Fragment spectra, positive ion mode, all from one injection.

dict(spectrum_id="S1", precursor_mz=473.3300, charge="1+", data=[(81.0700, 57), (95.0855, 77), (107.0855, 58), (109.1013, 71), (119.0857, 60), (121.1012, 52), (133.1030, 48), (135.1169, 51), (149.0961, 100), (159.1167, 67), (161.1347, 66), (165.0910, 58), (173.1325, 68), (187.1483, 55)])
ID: Low-mass fragments fit 173.1325 C13H17+, 159.1167 C12H15+, 135.1169 C10H15+, 121.1012 C9H13+, 119.0857 C9H11+, 109.1013 C8H13+, 107.0855 C8H11+, 95.0855 C7H11+, 81.0700 C6H9+. Retention 266 s.

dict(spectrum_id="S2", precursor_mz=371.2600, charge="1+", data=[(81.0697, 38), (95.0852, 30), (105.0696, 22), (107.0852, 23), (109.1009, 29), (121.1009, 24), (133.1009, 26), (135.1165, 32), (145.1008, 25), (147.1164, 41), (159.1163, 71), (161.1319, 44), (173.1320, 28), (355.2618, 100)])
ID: Ion formula C24H35O3+; adduct and structure open. Estimated probability 0.96. Retention 239 s.
Ranked candidates for C24H38O5 [M+H-2H2O]+: 0.10 CC(CCC(=O)O)C1CCC2C3C(O)C(=O)C4CC(O)CCC4(C)C3CCC12C; 0.90 not listed
Fragment ions: 81.0697 C6H9+; 95.0852 C7H11+; 105.0696 C8H9+; 107.0852 C8H11+; 109.1009 C8H13+; 121.1009 C9H13+; 133.1009 C10H13+; 135.1165 C10H15+; 145.1008 C11H13+; 147.1164 C11H15+; 159.1163 C12H15+; 161.1319 C12H17+; 173.1320 C13H17+

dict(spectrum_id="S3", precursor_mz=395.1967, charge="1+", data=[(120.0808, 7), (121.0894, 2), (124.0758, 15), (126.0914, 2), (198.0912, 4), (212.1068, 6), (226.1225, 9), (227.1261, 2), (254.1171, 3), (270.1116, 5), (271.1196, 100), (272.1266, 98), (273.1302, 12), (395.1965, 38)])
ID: Best ion formula, uncertain: C23H27N2O4+. Estimated probability 0.81. Retention 232 s.
Fragment ions: 120.0808 C8H10N+; 124.0758 C7H10NO+; 198.0912 C13H12NO+; 212.1068 C14H14NO+; 226.1225 C15H16NO+; 270.1116 C16H16NO3+; 272.1266 C16H18NO3+; 395.1965 C23H27N2O4+ (precursor)

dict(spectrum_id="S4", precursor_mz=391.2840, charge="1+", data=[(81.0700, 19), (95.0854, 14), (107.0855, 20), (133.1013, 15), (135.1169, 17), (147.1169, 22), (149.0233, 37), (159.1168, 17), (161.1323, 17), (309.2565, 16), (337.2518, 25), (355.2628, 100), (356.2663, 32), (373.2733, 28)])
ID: Likely cholic acid, CC(CCC(=O)O)C1CCC2C3C(O)CC4CC(O)CCC4(C)C3CC(O)C12C or a close isomer (C24H40O5, [M+H-H2O]+). Estimated probability 0.74. Retention 228 s.
Ranked candidates: 0.35 cholic acid, CC(CCC(=O)O)C1CCC2C3C(O)CC4CC(O)CCC4(C)C3CC(O)C12C as [M+H-H2O]+; 0.04 CC(CCC(=O)O)C1CCC2C3CCC4CC(O)CCC4(C)C34OC4CC12C as [M+H]+; 0.04 3beta-Hydroxy-11-oxo-5beta-cholan-24-oic Acid, CC(CCC(=O)O)C1CCC2C3CCC4CC(O)CCC4(C)C3C(=O)CC12C as [M+H]+; 0.04 CC(CCC(=O)O)C1CCC2C3C(O)CC4CC(O)CCC4(C)C3C(O)CC12C as [M+H-H2O]+; 0.04 3alpha,12alpha,15alpha-Trihydroxy-5beta-cholan-24-oic Acid, CC(CCC(=O)O)C1CC(O)C2C3CCC4CC(O)CCC4(C)C3CC(O)C12C as [M+H-H2O]+; 0.49 not listed
Fragment ions: 81.0700 C6H9+; 95.0854 C7H11+; 107.0855 C8H11+; 133.1013 C10H13+; 135.1169 C10H15+; 147.1169 C11H15+; 149.0233 C8H5O3+; 159.1168 C12H15+; 161.1323 C12H17+; 309.2565 C23H33+ (CH6O4 lost); 337.2518 C24H33O+ (3 H2O lost); 355.2628 C24H35O2+ (2 H2O lost); 373.2733 C24H37O3+ (H2O lost)

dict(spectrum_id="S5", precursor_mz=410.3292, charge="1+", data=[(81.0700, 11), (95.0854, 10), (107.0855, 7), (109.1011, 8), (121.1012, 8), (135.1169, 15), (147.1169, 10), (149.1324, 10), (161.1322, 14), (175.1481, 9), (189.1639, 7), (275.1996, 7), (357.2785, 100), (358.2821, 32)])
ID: Likely Deoxycholic acid, CC(CCC(=O)O)C1CCC2C3CCC4CC(O)CCC4(C)C3CC(O)C12C or a close isomer (C24H40O4, [M+NH4]+). Likely class: Steroids and steroid derivatives. Estimated probability 0.84. Retention 297 s.
Ranked candidates for C24H40O4 [M+NH4]+: 0.41 Deoxycholic acid, CC(CCC(=O)O)C1CCC2C3CCC4CC(O)CCC4(C)C3CC(O)C12C; 0.08 Hyodeoxycholic acid, CC(CCC(=O)O)C1CCC2C3CC(O)C4CC(O)CCC4(C)C3CCC12C; 0.08 ChenoDeoxyCholic acid, CC(CCC(=O)O)C1CCC2C3C(O)CC4CC(O)CCC4(C)C3CCC12C; 0.04 CC(CCC(=O)O)C1CCC2C3CCC4CC(O)CCC4(C)C3C(O)CC12C; 0.04 11beta,12beta-Dihydroxy-5beta-cholan-24-oic Acid, CC(CCC(=O)O)C1CCC2C3CCC4CCCCC4(C)C3C(O)C(O)C12C; 0.35 not listed
Fragment ions: 81.0700 C6H9+; 95.0854 C7H11+; 107.0855 C8H11+; 109.1011 C8H13+; 121.1012 C9H13+; 135.1169 C10H15+; 147.1169 C11H15+; 149.1324 C11H17+; 161.1322 C12H17+; 175.1481 C13H19+; 189.1639 C14H21+; 357.2785 C24H37O2+ (2 H2O + NH3 lost)

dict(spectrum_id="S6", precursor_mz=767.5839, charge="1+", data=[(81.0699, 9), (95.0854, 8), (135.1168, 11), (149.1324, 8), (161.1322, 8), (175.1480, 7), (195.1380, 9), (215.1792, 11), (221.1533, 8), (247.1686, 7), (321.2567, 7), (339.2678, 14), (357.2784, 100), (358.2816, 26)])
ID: Tentatively CC(CCC(=O)OC1CCC2(C)C(CCC3C2CC(O)C2(C)C(C(C)CCC(=O)O)CCC32)C1)C1CCC2C3CCC4CC(O)CCC4(C)C3CC(O)C12C or a related isomer (C48H78O7, [M+H]+). Estimated probability 0.52. Retention 301 s.
Ranked candidates for C48H78O7 [M+H]+: 0.12 CC(CCC(=O)OC1CCC2(C)C(C1)CC(O)C1C2CCC2(C)C(C(C)CCC(=O)O)CCC12)C1CCC2C3C(O)CC4CC(O)CCC4(C)C3CCC12C; 0.08 CC(CCC(=O)OC1CCC2(C)C(CCC3C2CC(O)C2(C)C(C(C)CCC(=O)O)CCC32)C1)C1CCC2C3CCC4CC(O)CCC4(C)C3CC(O)C12C; 0.03 CC(CCC(=O)O)C1CCC2C3C(O)CC4CC(OC(=O)CCC(C)C5CCC6C7CCC8CC(O)CCC8(C)C7CC(O)C56C)CCC4(C)C3CCC12C; 0.03 CC(CCC(=O)OC1CCC2(C)C(C1)CC(O)C1C2CCC2(C)C(C(C)CCC(=O)O)CCC12)C1CCC2C3CC(O)C4CC(O)CCC4(C)C3CCC12C; 0.03 CC(CCC(=O)OC1CC2CC(O)CCC2(C)C2CCC3(C)C(C(C)CCC(=O)O)CCC3C12)C1CCC2C3C(O)CC4CC(O)CCC4(C)C3CCC12C; 0.71 not listed
Fragment ions: 81.0699 C6H9+; 95.0854 C7H11+; 135.1168 C10H15+; 149.1324 C11H17+; 161.1322 C12H17+; 175.1480 C13H19+; 195.1380 C12H19O2+; 215.1792 C16H23+; 221.1533 C14H21O2+; 247.1686 C16H23O2+; 321.2567 C24H33+; 339.2678 C24H35O+; 357.2784 C24H37O2+

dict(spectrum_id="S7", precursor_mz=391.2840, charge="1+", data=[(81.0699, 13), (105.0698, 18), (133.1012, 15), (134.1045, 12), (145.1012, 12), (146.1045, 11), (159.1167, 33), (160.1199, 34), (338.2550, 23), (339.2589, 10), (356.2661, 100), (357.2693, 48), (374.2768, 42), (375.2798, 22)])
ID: Best ion formula, uncertain: C24H39O4+. Some main peaks are unassigned, so the spectrum may be mixed. Retention 248 s.

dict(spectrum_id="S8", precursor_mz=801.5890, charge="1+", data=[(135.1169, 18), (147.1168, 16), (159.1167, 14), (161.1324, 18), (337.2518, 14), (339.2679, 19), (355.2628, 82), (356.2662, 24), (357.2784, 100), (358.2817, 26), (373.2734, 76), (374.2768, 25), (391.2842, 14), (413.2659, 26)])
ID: Low-mass fragments fit 161.1324 C12H17+, 159.1167 C12H15+, 147.1168 C11H15+, 135.1169 C10H15+. Retention 286 s.

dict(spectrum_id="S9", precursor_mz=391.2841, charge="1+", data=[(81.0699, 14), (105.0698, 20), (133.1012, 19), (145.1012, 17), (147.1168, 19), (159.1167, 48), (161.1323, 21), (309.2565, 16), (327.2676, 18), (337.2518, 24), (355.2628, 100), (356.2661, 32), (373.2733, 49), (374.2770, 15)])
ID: Likely cholic acid, CC(CCC(=O)O)C1CCC2C3C(O)CC4CC(O)CCC4(C)C3CC(O)C12C or a close isomer (C24H40O5, [M+H-H2O]+). Estimated probability 0.73. Retention 280 s.
Ranked candidates: 0.35 cholic acid, CC(CCC(=O)O)C1CCC2C3C(O)CC4CC(O)CCC4(C)C3CC(O)C12C as [M+H-H2O]+; 0.04 CC(CCC(=O)O)C1CCC2C3CCC4CC(O)CCC4(C)C34OC4CC12C as [M+H]+; 0.04 3beta-Hydroxy-11-oxo-5beta-cholan-24-oic Acid, CC(CCC(=O)O)C1CCC2C3CCC4CC(O)CCC4(C)C3C(=O)CC12C as [M+H]+; 0.04 CC(CCC(=O)O)C1CCC2C3C(O)CC4CC(O)CCC4(C)C3C(O)CC12C as [M+H-H2O]+; 0.04 3alpha,12alpha,15alpha-Trihydroxy-5beta-cholan-24-oic Acid, CC(CCC(=O)O)C1CC(O)C2C3CCC4CC(O)CCC4(C)C3CC(O)C12C as [M+H-H2O]+; 0.49 not listed
Fragment ions: 81.0699 C6H9+; 105.0698 C8H9+; 133.1012 C10H13+; 145.1012 C11H13+; 147.1168 C11H15+; 159.1167 C12H15+; 161.1323 C12H17+; 309.2565 C23H33+ (CH6O4 lost); 327.2676 C23H35O+ (CH2O2 + H2O lost); 337.2518 C24H33O+ (3 H2O lost); 355.2628 C24H35O2+ (2 H2O lost); 373.2733 C24H37O3+ (H2O lost)

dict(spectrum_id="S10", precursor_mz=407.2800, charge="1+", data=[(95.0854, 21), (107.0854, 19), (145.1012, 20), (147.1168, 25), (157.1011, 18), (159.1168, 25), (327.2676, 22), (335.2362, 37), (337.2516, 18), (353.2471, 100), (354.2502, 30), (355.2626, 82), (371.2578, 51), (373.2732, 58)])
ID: Ion C24H39O5+, likely [M+H]+ of C24H38O5; structure open. Estimated probability 0.88. Retention 276 s.
Ranked candidates for C24H38O5 [M+H]+: 0.18 3-Dehydrocholic acid, CC(CCC(=O)O)C1CCC2C3C(O)CC4CC(=O)CCC4(C)C3CC(O)C12C; 0.08 6alpha,7alpha-Dihydroxy-3-oxo-5beta-cholan-24-oic Acid, CC(CCC(=O)O)C1CCC2C3C(O)C(O)C4CC(=O)CCC4(C)C3CCC12C; 0.04 CC(CCC(=O)O)C1CCC2C3C(O)CC4CC(O)CCC4(C)C3C(=O)CC12C; 0.03 CC(CCC(=O)O)C1CC(=O)C2C3CCC4CC(O)CCC4(C)C3CC(O)C12C; 0.67 not listed
Fragment ions: 95.0854 C7H11+; 107.0854 C8H11+; 145.1012 C11H13+; 147.1168 C11H15+; 157.1011 C12H13+; 159.1168 C12H15+; 327.2676 C23H35O+ (CH4O4 lost); 335.2362 C24H31O+ (H8O4 lost); 353.2471 C24H33O2+ (3 H2O lost); 371.2578 C24H35O3+ (2 H2O lost)

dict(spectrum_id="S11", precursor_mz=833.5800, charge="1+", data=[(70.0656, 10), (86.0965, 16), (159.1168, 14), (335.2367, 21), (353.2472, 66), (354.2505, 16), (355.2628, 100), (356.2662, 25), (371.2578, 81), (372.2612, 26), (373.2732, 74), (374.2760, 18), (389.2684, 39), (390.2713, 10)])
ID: Low-mass fragments fit 159.1168 C12H15+, 86.0965 C5H12N+, 70.0656 C4H8N+. Retention 226 s.

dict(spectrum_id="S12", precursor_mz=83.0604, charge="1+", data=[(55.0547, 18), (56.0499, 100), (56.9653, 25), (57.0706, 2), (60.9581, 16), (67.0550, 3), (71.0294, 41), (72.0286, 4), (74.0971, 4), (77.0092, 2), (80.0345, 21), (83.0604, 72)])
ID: Ion formula C4H7N2+; adduct and structure open. A better scan would help confirm this. Retention 224 s.

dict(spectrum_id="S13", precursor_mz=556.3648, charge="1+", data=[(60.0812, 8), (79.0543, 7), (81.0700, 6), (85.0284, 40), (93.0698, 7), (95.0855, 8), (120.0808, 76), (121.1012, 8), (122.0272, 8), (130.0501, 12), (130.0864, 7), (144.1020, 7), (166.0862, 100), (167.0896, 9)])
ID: Likely Phe-CA, CC(CCC(=O)NC(Cc1ccccc1)C(=O)O)C1CCC2C3C(O)CC4CC(O)CCC4(C)C3CC(O)C12C or a close isomer (C33H49NO6, [M+H]+). Likely class: Steroids and steroid derivatives. A better scan would help confirm this. Estimated probability 0.84. Retention 267 s.
Fragment ions: 60.0812 C3H10N+; 79.0543 C6H7+; 81.0700 C6H9+; 85.0284 C4H5O2+; 93.0698 C7H9+; 95.0855 C7H11+; 120.0808 C8H10N+; 121.1012 C9H13+; 130.0501 C5H8NO3+; 130.0864 C6H12NO2+; 144.1020 C7H14NO2+; 166.0862 C9H12NO2+

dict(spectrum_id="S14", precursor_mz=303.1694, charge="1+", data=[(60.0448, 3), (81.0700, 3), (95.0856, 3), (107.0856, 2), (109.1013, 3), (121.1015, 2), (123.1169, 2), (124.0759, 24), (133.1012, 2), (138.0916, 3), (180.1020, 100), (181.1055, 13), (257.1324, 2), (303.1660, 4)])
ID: Best ion formula, uncertain: C17H23N2O3+. Estimated probability 0.53. Retention 256 s.
Fragment ions: 124.0759 C7H10NO+; 180.1020 C10H14NO2+

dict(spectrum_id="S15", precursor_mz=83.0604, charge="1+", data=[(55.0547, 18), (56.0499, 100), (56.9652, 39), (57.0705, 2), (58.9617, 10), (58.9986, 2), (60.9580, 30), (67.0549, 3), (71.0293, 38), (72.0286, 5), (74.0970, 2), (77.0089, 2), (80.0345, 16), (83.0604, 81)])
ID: Ion formula C4H7N2+; adduct and structure open. A better scan would help confirm this. Retention 281 s.

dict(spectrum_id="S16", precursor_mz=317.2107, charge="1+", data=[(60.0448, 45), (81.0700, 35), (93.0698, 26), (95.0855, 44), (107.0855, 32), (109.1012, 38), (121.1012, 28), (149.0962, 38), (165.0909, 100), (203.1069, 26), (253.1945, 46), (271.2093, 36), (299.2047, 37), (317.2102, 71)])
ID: Best ion formula, uncertain: C18H30NaO3+. This ion alone may not settle the call. Estimated probability 0.81. Retention 291 s.
Fragment ions: 81.0700 C6H9+; 93.0698 C7H9+; 95.0855 C7H11+; 107.0855 C8H11+; 109.1012 C8H13+; 121.1012 C9H13+; 149.0962 C10H13O+; 165.0909 C10H13O2+; 317.2102 C18H30NaO3+ (precursor)

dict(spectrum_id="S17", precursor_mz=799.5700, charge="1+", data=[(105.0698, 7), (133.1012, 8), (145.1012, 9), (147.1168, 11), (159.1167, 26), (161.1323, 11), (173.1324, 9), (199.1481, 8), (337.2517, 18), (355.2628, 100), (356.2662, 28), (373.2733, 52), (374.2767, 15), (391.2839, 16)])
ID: Low-mass fragments fit 173.1324 C13H17+, 161.1323 C12H17+, 159.1167 C12H15+, 147.1168 C11H15+, 145.1012 C11H13+, 133.1012 C10H13+, 105.0698 C8H9+. Retention 248 s.

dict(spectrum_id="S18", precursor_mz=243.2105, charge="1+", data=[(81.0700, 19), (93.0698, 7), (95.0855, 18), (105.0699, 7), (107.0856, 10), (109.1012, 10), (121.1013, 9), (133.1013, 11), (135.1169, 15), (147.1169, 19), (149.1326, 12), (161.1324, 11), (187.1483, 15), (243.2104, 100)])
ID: Precursor loses C4H8 to 187.1483. Low-mass fragments fit 161.1324 C12H17+, 149.1326 C11H17+, 147.1169 C11H15+, 135.1169 C10H15+, 133.1013 C10H13+, 121.1013 C9H13+, 109.1012 C8H13+, 107.0856 C8H11+, 105.0699 C8H9+, 95.0855 C7H11+, 93.0698 C7H9+, 81.0700 C6H9+. Retention 284 s.

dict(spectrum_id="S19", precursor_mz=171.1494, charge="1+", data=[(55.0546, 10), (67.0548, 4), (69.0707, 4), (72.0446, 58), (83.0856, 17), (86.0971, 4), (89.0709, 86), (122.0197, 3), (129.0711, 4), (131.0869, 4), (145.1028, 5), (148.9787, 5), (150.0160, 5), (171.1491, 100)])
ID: Ion C9H19N2O+, likely [M+H]+ of C9H18N2O; structure open. Estimated probability 0.88. Retention 292 s.
Ranked candidates for C9H18N2O [M+H]+: 0.15 3-Cyclohexyl-1,1-dimethylurea, CN(C)C(=O)NC1CCCCC1; 0.85 not listed
Fragment ions: 55.0546 C4H7+; 67.0548 C5H7+; 69.0707 C5H9+; 72.0446 C3H6NO+ (C6H13N lost); 83.0856 C6H11+ (C3H8N2O lost); 86.0971 C5H12N+ (C4H7NO lost); 89.0709 C3H9N2O+ (C6H10 lost); 171.1491 C9H19N2O+ (precursor)

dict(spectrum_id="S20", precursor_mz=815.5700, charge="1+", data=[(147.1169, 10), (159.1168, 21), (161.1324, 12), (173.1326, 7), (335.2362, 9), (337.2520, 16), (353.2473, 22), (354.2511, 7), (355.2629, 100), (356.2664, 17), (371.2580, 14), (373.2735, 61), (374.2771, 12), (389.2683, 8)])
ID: Low-mass fragments fit 173.1326 C13H17+, 161.1324 C12H17+, 159.1168 C12H15+, 147.1169 C11H15+. Retention 256 s.

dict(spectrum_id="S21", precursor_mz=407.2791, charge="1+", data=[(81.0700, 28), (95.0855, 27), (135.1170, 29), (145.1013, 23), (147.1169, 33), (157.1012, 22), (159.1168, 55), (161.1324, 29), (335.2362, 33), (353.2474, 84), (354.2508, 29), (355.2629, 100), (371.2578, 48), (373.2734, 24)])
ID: Ion formula C24H39O5+; adduct and structure open. Estimated probability 1.00. Retention 253 s.
Fragment ions: 81.0700 C6H9+; 95.0855 C7H11+; 135.1170 C10H15+; 145.1013 C11H13+; 147.1169 C11H15+; 157.1012 C12H13+; 159.1168 C12H15+; 161.1324 C12H17+; 335.2362 C24H31O+ (H8O4 lost); 353.2474 C24H33O2+ (3 H2O lost); 371.2578 C24H35O3+ (2 H2O lost)

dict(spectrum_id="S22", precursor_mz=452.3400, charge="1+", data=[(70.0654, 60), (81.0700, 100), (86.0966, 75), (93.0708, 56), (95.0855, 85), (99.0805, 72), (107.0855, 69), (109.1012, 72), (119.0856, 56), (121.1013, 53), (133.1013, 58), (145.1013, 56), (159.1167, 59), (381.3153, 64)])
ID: Low-mass fragments fit 159.1167 C12H15+, 145.1013 C11H13+, 133.1013 C10H13+, 121.1013 C9H13+, 119.0856 C9H11+, 109.1012 C8H13+, 107.0855 C8H11+, 95.0855 C7H11+, 93.0708 C7H9+, 86.0966 C5H12N+, 81.0700 C6H9+, 70.0654 C4H8N+. Retention 233 s.

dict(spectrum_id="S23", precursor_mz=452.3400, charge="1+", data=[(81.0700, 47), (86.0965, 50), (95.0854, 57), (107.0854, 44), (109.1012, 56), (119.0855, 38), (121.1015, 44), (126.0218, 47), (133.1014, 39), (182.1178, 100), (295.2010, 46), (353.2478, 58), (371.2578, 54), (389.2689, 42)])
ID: Best ion formula, uncertain: C26H46NO5+. A better scan would help confirm this. Estimated probability 0.84. Retention 245 s.
Fragment ions: 81.0700 C6H9+; 86.0965 C5H12N+; 95.0854 C7H11+; 107.0854 C8H11+; 109.1012 C8H13+; 119.0855 C9H11+; 121.1015 C9H13+; 133.1014 C10H13+; 182.1178 C10H16NO2+; 353.2478 C24H33O2+ (C2H13NO3 lost); 371.2578 C24H35O3+ (C2H11NO2 lost); 389.2689 C24H37O4+ (C2H9NO lost)

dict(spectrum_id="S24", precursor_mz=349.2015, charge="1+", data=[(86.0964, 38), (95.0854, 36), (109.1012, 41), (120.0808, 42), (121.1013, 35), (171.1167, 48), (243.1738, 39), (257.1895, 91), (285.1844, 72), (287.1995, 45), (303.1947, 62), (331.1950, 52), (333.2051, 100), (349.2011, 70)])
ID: Formula candidates: C21H25N4O+ 0.33. Precursor loses CH2O2 to 303.1947, CH2O2 + H2O to 285.1844. Low-mass fragments fit 171.1167 C13H15+, 121.1013 C9H13+, 120.0808 C8H10N+, 109.1012 C8H13+, 95.0854 C7H11+, 86.0964 C5H12N+. Retention 226 s.

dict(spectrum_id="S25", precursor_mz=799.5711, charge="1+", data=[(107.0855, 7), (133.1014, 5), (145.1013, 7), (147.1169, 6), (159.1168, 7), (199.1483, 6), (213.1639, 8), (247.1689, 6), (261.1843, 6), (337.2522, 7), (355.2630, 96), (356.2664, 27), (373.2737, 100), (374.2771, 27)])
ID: Best ion formula, uncertain: C48H79O9+. This ion alone may not settle the call. Estimated probability 0.88. Retention 225 s.
Fragment ions: 107.0855 C8H11+; 133.1014 C10H13+; 145.1013 C11H13+; 147.1169 C11H15+; 159.1168 C12H15+; 199.1483 C15H19+; 213.1639 C16H21+; 247.1689 C16H23O2+; 261.1843 C17H25O2+; 337.2522 C24H33O+; 355.2630 C24H35O2+; 373.2737 C24H37O3+

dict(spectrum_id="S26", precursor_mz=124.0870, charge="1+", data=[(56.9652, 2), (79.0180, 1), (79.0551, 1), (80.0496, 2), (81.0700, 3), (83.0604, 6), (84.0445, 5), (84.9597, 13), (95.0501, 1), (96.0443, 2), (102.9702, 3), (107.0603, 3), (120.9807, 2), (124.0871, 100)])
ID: Ion formula C6H10N3+; adduct and structure open. A better scan would help confirm this. Retention 297 s.

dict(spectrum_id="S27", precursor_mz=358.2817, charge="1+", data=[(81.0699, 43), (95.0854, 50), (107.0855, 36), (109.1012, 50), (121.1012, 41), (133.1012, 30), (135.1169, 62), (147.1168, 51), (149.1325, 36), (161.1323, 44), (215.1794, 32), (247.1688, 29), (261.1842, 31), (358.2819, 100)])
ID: Low-mass fragments fit 161.1323 C12H17+, 149.1325 C11H17+, 147.1168 C11H15+, 135.1169 C10H15+, 133.1012 C10H13+, 121.1012 C9H13+, 109.1012 C8H13+, 107.0855 C8H11+, 95.0854 C7H11+, 81.0699 C6H9+. Retention 287 s.

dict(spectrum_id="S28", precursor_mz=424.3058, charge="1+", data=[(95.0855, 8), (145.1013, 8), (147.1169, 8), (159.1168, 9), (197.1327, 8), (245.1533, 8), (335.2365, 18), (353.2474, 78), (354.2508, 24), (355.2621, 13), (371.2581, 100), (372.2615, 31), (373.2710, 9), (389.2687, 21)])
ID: Tentatively 3-alpha-7-beta-12-keto, CC(CCC(=O)O)C1CCC2C3C(O)CC4CC(O)CCC4(C)C3CC(=O)C12C or a related isomer (C24H38O5, [M+NH4]+). A better scan would help confirm this. Estimated probability 0.56. Retention 255 s.
Ranked candidates for C24H38O5 [M+NH4]+: 0.17 CC(CCC(=O)O)C1CCC2C3C(=O)C(O)C4CC(O)CCC4(C)C3CCC12C; 0.11 3-alpha-7-beta-12-keto, CC(CCC(=O)O)C1CCC2C3C(O)CC4CC(O)CCC4(C)C3CC(=O)C12C; 0.10 CC(CCC(=O)O)C1CCC2C3C(O)CC4CC(O)CCC4(C)C3C(=O)CC12C; 0.03 CC(CCC(=O)O)C1CCC2C3OC(=O)CC4CC(O)CCC4(C)C3CCC12C; 0.03 3alpha,12beta-Dihydroxy-11-oxo-5beta-cholan-24-oic Acid, CC(CCC(=O)O)C1CCC2C3CCC4CC(O)CCC4(C)C3C(=O)C(O)C12C; 0.56 not listed
Fragment ions: 95.0855 C7H11+; 145.1013 C11H13+; 147.1169 C11H15+; 159.1168 C12H15+; 197.1327 C15H17+; 335.2365 C24H31O+ (H11NO4 lost); 353.2474 C24H33O2+ (H9NO3 lost); 371.2581 C24H35O3+ (2 H2O + NH3 lost); 389.2687 C24H37O4+ (H2O + NH3 lost)

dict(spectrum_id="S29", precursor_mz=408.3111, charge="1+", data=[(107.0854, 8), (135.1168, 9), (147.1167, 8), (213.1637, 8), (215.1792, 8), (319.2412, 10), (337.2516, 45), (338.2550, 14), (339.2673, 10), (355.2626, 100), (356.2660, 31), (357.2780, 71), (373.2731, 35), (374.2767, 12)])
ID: Tentatively 7alpha-hydroxy-3-oxo-5beta-cholan-24-oate, CC(CCC(=O)O)C1CCC2C3C(O)CC4CC(=O)CCC4(C)C3CCC12C or a related isomer (C24H38O4, [M+NH4]+). Likely class: Steroids and steroid derivatives. Estimated probability 0.69. Retention 303 s.
Ranked candidates for C24H38O4 [M+NH4]+: 0.41 7alpha-hydroxy-3-oxo-5beta-cholan-24-oate, CC(CCC(=O)O)C1CCC2C3C(O)CC4CC(=O)CCC4(C)C3CCC12C; 0.24 12alpha-hydroxy-3-oxo-5beta-cholan-24-oate, CC(CCC(=O)O)C1CCC2C3CCC4CC(=O)CCC4(C)C3CC(O)C12C; 0.06 3beta-Hydroxy-11-oxo-5beta-cholan-24-oic Acid, CC(CCC(=O)O)C1CCC2C3CCC4CC(O)CCC4(C)C3C(=O)CC12C; 0.05 CC(CCC(=O)O)C1CCC2C3CC(=O)C4CC(O)CCC4(C)C3CCC12C; 0.24 not listed
Fragment ions: 107.0854 C8H11+; 135.1168 C10H15+; 147.1167 C11H15+; 213.1637 C16H21+; 215.1792 C16H23+; 319.2412 C24H31+ (H11NO4 lost); 337.2516 C24H33O+ (H9NO3 lost); 355.2626 C24H35O2+ (2 H2O + NH3 lost); 373.2731 C24H37O3+ (H2O + NH3 lost)

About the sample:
Organism: Mus musculus
Mass spectrometer: Q Exactive
Sample metadata: time: age 15.5 weeks; treatment: air (control); material: feces; health: healthy; genotype: Ldlr knockout; method: RPLC positive mode Q Exactive; medium: high-fat diet
Study: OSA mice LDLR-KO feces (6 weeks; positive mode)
